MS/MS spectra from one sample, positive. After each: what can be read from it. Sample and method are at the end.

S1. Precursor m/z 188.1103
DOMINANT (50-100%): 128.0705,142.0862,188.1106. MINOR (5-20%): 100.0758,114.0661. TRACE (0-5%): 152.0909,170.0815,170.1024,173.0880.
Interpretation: By mass alone: 100.0758 C5H10NO+. Observed at 133 s.

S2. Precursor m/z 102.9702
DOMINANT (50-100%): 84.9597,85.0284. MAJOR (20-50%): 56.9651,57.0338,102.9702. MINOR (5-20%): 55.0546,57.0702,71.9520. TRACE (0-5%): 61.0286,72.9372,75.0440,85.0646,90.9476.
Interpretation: Reads as inorganic or metal-containing ion. This scan alone may not settle the call. Observed at 135 s.

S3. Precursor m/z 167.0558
DOMINANT (50-100%): 167.0557 [C6H7N4O2+ (precursor)]. MINOR (5-20%): 149.0449 [C6H5N4O+ loss of H2O]. TRACE (0-5%): 55.0546 [C4H7+ loss of C2N4O2],69.9025,71.8903,72.0442 [C3H6NO+ loss of C3HN3O],92.9781,96.0444 [C5H6NO+ loss of CHN3O],107.0853,109.0762,110.0354 [C4H4N3O+ loss of C2H3NO],121.1015,124.0504 [C5H6N3O+ loss of HNCO],131.0109,139.0863,142.0608,149.0238,149.0584.
Interpretation: Tentative composition C6H7N4O2+. Observed at 135 s.

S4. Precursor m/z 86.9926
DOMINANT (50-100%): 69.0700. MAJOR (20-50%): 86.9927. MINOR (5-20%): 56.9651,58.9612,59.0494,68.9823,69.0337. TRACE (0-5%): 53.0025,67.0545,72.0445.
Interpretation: Neutral losses: H2O to 68.9823. Observed at 139 s.

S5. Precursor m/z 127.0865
DOMINANT (50-100%): 127.0865 [C6H11N2O+ (precursor)]. MINOR (5-20%): 53.0389 [C4H5+ loss of C2H6N2O],55.0182 [C3H3O+ loss of C3H8N2],57.9351,69.0335 [C4H5O+ loss of C2H6N2],71.0492 [C4H7O+ loss of C2H4N2],81.0335 [C5H5O+ loss of CH6N2],82.0287 [C4H4NO+ loss of C2H7N],96.0684,99.0441,99.0551 [C4H7N2O+ loss of C2H4],109.0284,109.0759 [C6H9N2+ loss of H2O],110.0239,116.9652. TRACE (0-5%): 84.0444 [C4H6NO+ loss of C2H5N],113.0583,116.9723.
Interpretation: Ion C6H11N2O+, likely [M+H]+ of C6H10N2O; structure open. Observed at 139 s.

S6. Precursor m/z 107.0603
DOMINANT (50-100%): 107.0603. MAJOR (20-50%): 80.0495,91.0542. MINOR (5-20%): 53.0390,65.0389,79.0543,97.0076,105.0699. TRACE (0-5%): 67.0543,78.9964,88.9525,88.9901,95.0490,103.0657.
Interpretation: Tentative composition C6H7N2+. Observed at 141 s.

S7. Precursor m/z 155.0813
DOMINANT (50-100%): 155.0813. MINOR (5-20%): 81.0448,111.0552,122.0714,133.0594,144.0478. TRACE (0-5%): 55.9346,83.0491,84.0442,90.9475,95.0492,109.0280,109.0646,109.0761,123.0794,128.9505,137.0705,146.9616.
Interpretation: Tentative composition C7H11N2O2+. May be an in-source fragment. Observed at 146 s.

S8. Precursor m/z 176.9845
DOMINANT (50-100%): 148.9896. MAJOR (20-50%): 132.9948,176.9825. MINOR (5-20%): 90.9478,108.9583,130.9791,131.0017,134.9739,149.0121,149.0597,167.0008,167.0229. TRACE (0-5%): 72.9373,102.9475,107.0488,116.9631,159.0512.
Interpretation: Probably not a sample metabolite as such: iron adduct ion, FeC4H9O4+. Observed at 146 s.

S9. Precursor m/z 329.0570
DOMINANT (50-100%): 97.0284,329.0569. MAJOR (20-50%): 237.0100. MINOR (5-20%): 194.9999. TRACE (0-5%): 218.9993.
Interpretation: By mass alone: 97.0284 C5H5O2+. Ranked ion formulas (unconfirmed): C17H14O5P+ (92% of fragment height); C18H14ClO4+ (87% of fragment height). The first would be C17H13O5P as [M+H]+. Observed at 148 s.

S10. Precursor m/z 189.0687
DOMINANT (50-100%): 156.0893,189.0696 [C7H13N2O2S+ (precursor)]. MAJOR (20-50%): 155.0815 [C7H11N2O2+ loss of H2S]. MINOR (5-20%): 100.0758 [C5H10NO+ loss of C2H3NOS],111.0916 [C6H11N2+ loss of CH2O2S]. TRACE (0-5%): 70.0651,112.0756,114.0370,114.0552 [C5H8NO2+ loss of C2H5NS],129.1024,158.0265,161.0289,171.0775.
Interpretation: Tentative composition C7H13N2O2S+. Observed at 149 s.

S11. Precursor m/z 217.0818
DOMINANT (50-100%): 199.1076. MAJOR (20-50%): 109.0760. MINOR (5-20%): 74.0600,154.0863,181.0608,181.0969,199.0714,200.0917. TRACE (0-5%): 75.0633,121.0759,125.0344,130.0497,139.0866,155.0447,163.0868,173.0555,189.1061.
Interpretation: Tentative composition C8H13N2O5+. Observed at 149 s.

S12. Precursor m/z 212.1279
DOMINANT (50-100%): 212.1276 [C11H18NO3+ (precursor)]. TRACE (0-5%): 56.0139 [C2H2NO+ loss of C9H16O2],69.0336 [C4H5O+ loss of C7H13NO2],96.0442 [C5H6NO+ loss of C6H12O2],108.0806 [C7H10N+ loss of C4H8O3],118.0701,150.0538,176.0711,194.0930 [C11H14O3+•].
Interpretation: Ion C11H18NO3+, likely [M+H]+ of C11H17NO3; structure open. Observed at 152 s.
Structure candidates for C11H17NO3 [M+H]+, most likely first: 3-[2-(2-methoxyethoxy)ethylamino]phenol, COCCOCCNc1cccc(O)c1 (12%); not listed (88%)

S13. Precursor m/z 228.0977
DOMINANT (50-100%): 228.0986 [C9H14N3O4+ (precursor)]. MINOR (5-20%): 112.0393 [C5H6NO2+ loss of C4H8N2O2],154.0499 [C7H8NO3+ loss of C2H6N2O]. TRACE (0-5%): 68.0496 [C4H6N+ loss of C5H8N2O4],70.0653 [C4H8N+ loss of C5H6N2O4],75.0553 [C2H7N2O+ loss of C7H7NO3],96.0445 [C5H6NO+ loss of C4H8N2O3],113.0712 [C5H9N2O+ loss of C4H5NO3],121.0302,125.0710 [C6H9N2O+ loss of C3H5NO3],137.1073 [C8H13N2+ loss of CHNO4],138.1106,143.9651,157.0971 [C7H13N2O2+ loss of C2HNO2],167.0821 [C8H11N2O2+ loss of CH3NO2],210.0762,211.1074,213.1235.
Interpretation: [M+H]+ of C9H13N3O4; probably 2-(1-carboxyethylamino)-3-(1H-imidazol-5-yl)propanoic acid, CC(NC(Cc1cnc[nH]1)C(=O)O)C(=O)O or a near isomer. Likely class: Carboxylic acids and derivatives. This scan alone may not settle the call. Observed at 152 s.

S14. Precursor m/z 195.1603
DOMINANT (50-100%): 195.1604 [C10H19N4+ (precursor)]. MAJOR (20-50%): 112.0868 [C5H10N3+ loss of C5H9N]. MINOR (5-20%): 70.0652 [C4H8N+ loss of C6H11N3],136.1121 [C9H14N+ loss of CH5N3],178.1336 [C10H16N3+ loss of NH3]. TRACE (0-5%): 56.9651,74.0713,78.9016,86.0599,122.0603,123.0551,131.8330,138.0660,163.0390,177.0548.
Interpretation: Ion C10H19N4+, likely [M+H]+ of C10H18N4; structure open. Observed at 154 s.

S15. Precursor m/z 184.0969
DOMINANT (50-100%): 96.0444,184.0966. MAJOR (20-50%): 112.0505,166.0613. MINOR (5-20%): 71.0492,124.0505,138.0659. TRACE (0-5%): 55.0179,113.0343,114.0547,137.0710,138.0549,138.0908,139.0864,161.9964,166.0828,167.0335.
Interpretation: Ion C9H14NO3+, likely [M+H]+ of C9H13NO3; structure open. Observed at 155 s.

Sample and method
Species: Homo sapiens
Preparation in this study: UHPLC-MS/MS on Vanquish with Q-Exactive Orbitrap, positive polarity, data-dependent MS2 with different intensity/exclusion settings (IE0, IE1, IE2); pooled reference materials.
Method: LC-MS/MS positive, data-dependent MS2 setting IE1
Treatment: omnivore diet
Material: stool
Extract: lyophilized
Title: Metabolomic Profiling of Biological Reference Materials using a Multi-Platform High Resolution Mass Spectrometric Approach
